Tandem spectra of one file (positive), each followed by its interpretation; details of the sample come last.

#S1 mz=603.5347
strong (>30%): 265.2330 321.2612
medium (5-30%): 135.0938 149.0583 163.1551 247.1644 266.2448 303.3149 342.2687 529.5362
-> Best ion formula, uncertain: C39H71O4+. Elutes at 45.0 min.

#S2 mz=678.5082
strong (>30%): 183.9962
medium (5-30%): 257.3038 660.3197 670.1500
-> Best ion formula, uncertain: C36H73NO8P+. This scan alone may not settle the call. Elutes at 45.3 min.

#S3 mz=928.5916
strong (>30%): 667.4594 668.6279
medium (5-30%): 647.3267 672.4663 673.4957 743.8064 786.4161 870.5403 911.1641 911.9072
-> Best ion formula, uncertain: C49H87NO13P+. Elutes at 45.3 min.
Peaks:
- 786.4161 C39H65NO13P+
- 673.4957 C41H70O5P+
- 672.4663 C36H66NO10+
- 667.4594 C37H66NO7P+•

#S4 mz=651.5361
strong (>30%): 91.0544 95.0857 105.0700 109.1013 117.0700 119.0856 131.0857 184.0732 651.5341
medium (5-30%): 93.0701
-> Formula candidates: C43H71O4+, score 0.79. The first would be C43H70O4 as [M+H]+. If C43H71O4+: main product ions: 131.0857 C10H11+, 119.0856 C9H11+, 117.0700 C9H9+, 109.1013 C8H13+, 105.0700 C8H9+, 95.0857 C7H11+, 93.0701 C7H9+, 91.0544 C7H7+. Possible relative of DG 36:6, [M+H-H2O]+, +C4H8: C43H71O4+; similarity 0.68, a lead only. Elutes at 45.3 min.

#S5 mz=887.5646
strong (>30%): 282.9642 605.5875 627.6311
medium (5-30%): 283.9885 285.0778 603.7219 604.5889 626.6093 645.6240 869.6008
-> Ion C45H85NaO13P+, likely [M+Na]+ of C45H85O13P; structure open. This scan alone may not settle the call. Elutes at 45.3 min.
Peaks:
- 627.6311 C40H83O4+

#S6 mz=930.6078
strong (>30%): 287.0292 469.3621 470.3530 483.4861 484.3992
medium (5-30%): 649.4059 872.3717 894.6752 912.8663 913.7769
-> Best ion formula, uncertain: C49H89NO13P+. This scan alone may not settle the call. Elutes at 45.3 min.

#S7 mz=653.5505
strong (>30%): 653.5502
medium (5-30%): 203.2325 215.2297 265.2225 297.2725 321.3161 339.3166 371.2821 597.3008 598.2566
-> Composition C43H73O4+; not identified further. This scan alone may not settle the call. Elutes at 45.4 min.

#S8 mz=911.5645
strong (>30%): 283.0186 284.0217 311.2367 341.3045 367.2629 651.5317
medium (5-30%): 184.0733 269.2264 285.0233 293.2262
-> Composition C49H84O13P+; not identified further. This scan alone may not settle the call. Elutes at 45.4 min.
Peaks:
- 651.5317 C36H76O7P+
- 367.2629 C25H35O2+
- 341.3045 C21H41O3+
- 311.2367 C22H31O+
- 293.2262 C22H29+
- 269.2264 C20H29+
- 184.0733 C9H12O4+•

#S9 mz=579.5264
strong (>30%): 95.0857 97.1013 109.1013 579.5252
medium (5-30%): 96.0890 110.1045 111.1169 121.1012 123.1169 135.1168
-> Small ions: 135.1168 C10H15+, 123.1169 C9H15+, 121.1012 C9H13+, 111.1169 C8H15+, 109.1013 C8H13+, 97.1013 C7H13+, 95.0857 C7H11+. Elutes at 45.4 min.

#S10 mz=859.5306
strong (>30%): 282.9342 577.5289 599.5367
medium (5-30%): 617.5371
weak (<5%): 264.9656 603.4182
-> Best ion formula, uncertain: C43H81NaO13P+. This scan alone may not settle the call. Much of the strong signal is not assigned to this ion. Elutes at 45.4 min.

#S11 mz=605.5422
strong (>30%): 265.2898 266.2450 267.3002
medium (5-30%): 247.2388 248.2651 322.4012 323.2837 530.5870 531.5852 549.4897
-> Best ion formula, uncertain: C39H71O4+. The selected precursor is its M+2 isotope peak. Elutes at 45.4 min.

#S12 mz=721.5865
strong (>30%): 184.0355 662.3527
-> Best ion formula, uncertain: C39H82N2O7P+. This scan alone may not settle the call. Elutes at 45.5 min.

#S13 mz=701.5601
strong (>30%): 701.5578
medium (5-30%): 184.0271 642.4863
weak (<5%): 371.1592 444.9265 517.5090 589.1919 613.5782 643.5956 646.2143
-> Best ion formula, uncertain: C39H78N2O6P+. This scan alone may not settle the call. Elutes at 45.5 min.

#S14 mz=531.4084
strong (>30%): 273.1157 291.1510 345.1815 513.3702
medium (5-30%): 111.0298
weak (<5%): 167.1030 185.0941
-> Best ion formula, uncertain: C30H59O5S+. This scan alone may not settle the call. Much of the strong signal is not assigned to this ion. Elutes at 45.5 min.

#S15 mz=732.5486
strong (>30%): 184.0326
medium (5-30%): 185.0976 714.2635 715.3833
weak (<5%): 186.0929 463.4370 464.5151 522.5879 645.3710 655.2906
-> Best ion formula, uncertain: C40H77NO8P+. The selected precursor is its M+2 isotope peak. Elutes at 45.6 min.

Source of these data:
Organism or sample type: Homo sapiens
Instrument: LTQ Orbitrap Velos
Material: cultured lung cells, lipid extract
Time: 12 h
Strain: Calu-3
Treatment: mock infection
Method: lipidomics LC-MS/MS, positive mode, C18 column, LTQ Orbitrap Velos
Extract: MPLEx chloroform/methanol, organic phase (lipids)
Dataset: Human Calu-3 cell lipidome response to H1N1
